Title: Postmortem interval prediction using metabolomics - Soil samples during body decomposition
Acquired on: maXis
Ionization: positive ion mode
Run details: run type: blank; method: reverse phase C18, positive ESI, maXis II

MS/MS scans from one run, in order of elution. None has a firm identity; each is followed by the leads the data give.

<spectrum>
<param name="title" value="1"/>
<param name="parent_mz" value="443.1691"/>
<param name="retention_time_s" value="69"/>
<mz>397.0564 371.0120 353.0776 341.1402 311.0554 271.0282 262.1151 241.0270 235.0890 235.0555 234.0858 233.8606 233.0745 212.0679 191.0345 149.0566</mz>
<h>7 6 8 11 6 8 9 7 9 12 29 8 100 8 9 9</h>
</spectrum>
Ion formula probably C22H28NaO8+. Another ion of the same compound would help confirm this. Some main peaks are unassigned, so the spectrum may be mixed.

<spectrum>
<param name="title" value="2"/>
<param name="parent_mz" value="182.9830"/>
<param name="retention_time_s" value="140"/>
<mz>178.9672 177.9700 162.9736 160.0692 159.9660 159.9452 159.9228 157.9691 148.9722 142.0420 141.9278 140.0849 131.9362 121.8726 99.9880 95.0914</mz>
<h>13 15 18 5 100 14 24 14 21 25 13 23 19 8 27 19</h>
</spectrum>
Reads as inorganic or metal-containing ion. A better scan would help confirm this.

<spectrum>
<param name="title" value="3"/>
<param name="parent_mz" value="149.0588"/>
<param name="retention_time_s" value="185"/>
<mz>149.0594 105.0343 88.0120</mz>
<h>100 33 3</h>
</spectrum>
Ion formula C9H9O2+; adduct and structure open. A better scan would help confirm this.
Candidates, with the chance of each: Cinnamic acid, O=C(O)C=Cc1ccccc1 as [M+H]+ 0.21 | Vinyl benzoate, C=COC(=O)c1ccccc1 as [M+H]+ 0.07 | 2-Hydroxyethyl benzoate, O=C(OCCO)c1ccccc1 as [M+H-H2O]+ 0.05 | 2-phenyl-1,3-dioxolan-2-ol, OC1(c2ccccc2)OCCO1 as [M+H-H2O]+ 0.03 | none of these 0.64
Peaks: 105.0343 C7H5O+ (loss of C2H4O) | 149.0594 C9H9O2+ (precursor)

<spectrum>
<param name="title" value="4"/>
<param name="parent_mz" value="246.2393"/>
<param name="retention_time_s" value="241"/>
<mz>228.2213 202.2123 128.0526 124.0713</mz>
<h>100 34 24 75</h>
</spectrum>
Ion formula probably C14H32NO2+. A better scan would help confirm this.

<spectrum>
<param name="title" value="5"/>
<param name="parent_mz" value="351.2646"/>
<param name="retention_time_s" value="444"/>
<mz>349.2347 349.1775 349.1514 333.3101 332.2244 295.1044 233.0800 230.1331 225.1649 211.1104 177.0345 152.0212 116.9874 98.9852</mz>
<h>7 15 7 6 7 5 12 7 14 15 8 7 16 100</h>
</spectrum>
Candidate ion formulas, none certain: C18H40O4P+ (score 0.18, explains 42%). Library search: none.

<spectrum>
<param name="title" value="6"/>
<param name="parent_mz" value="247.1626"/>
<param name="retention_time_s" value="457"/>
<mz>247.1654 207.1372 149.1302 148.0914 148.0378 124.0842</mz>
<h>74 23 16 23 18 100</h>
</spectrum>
Ion formula probably C12H19N6+. A better scan would help confirm this. Some main peaks are unassigned, so the spectrum may be mixed.

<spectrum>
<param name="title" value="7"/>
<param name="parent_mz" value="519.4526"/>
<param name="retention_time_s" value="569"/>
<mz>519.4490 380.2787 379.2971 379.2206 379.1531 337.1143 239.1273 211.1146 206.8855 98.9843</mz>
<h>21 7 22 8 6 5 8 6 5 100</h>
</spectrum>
Ion formula probably C30H64O4P+. Class: Organic phosphoric acids and derivatives.
Candidates for C30H63O4P [M+H]+, with the chance of each: tris-decyl phosphate, CCCCCCCCCCOP(=O)(OCCCCCCCCCC)OCCCCCCCCCC 0.46 | none of these 0.54
Peaks: 98.9843 H4O4P+ | 379.2971 C20H44O4P+ | 519.4490 C30H64O4P+ (precursor)
